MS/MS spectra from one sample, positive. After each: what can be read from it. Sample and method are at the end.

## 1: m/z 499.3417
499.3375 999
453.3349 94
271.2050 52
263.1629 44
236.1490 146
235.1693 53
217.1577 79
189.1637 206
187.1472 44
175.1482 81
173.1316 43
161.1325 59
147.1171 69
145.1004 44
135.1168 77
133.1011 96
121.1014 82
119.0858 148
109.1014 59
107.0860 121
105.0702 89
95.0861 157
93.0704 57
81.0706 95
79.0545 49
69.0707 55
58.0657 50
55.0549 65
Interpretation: Fragments with one fitting formula: 161.1325 C12H17+, 147.1171 C11H15+, 135.1168 C10H15+, 133.1011 C10H13+, 121.1014 C9H13+, 119.0858 C9H11+, 109.1014 C8H13+, 107.0860 C8H11+, 105.0702 C8H9+, 95.0861 C7H11+, 93.0704 C7H9+, 81.0706 C6H9+, 79.0545 C6H7+, 58.0657 C3H8N+. Energy setting: 27.5.

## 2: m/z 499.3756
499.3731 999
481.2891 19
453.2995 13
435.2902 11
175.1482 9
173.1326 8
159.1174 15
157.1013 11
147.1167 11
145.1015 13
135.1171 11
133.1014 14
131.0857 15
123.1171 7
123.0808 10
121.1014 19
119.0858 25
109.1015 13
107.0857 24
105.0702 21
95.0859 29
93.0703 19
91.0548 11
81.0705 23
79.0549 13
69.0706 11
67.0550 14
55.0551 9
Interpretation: Fragments with one fitting formula: 173.1326 C13H17+, 159.1174 C12H15+, 157.1013 C12H13+, 147.1167 C11H15+, 145.1015 C11H13+, 135.1171 C10H15+, 133.1014 C10H13+, 131.0857 C10H11+, 123.1171 C9H15+, 123.0808 C8H11O+, 121.1014 C9H13+, 119.0858 C9H11+, 109.1015 C8H13+, 107.0857 C8H11+, 105.0702 C8H9+, 95.0859 C7H11+, 93.0703 C7H9+, 91.0548 C7H7+, 81.0705 C6H9+. Energy setting: 27.5.

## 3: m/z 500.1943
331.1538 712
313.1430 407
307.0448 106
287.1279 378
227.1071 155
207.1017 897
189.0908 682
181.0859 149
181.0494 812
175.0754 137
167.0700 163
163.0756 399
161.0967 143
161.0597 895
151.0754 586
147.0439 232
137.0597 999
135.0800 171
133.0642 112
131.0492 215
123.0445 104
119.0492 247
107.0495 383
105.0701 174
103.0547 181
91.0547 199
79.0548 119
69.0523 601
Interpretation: Formula candidates: C23H34NO9S+, score 0.56; C25H31N3O6P+, score 0.11. Assuming C23H34NO9S+: assigned ions: 331.1538 C19H23O5+, 313.1430 C19H21O4+, 307.0448 C14H11O8+, 287.1279 C17H19O4+, 227.1071 C15H15O2+, 207.1017 C12H15O3+, 189.0908 C12H13O2+, 181.0859 C10H13O3+, 181.0494 C9H9O4+, 175.0754 C11H11O2+, 167.0700 C9H11O3+, 163.0756 C10H11O2+, 161.0967 C11H13O+, 161.0597 C10H9O2+, 151.0754 C9H11O2+, 147.0439 C9H7O2+, 137.0597 C8H9O2+, 135.0800 C9H11O+, 133.0642 C9H9O+, 131.0492 C9H7O+, 123.0445 C7H7O2+, 119.0492 C8H7O+, 107.0495 C7H7O+, 105.0701 C8H9+, 103.0547 C8H7+, 91.0547 C7H7+, 79.0548 C6H7+. Energy setting: 27.5.

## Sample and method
Species named by the depositors: Callistemon rigidus
Acquired on: Q Exactive
Dataset: Reference metabolome of Callistemon rigidus, several tissues, redundant spectra removed
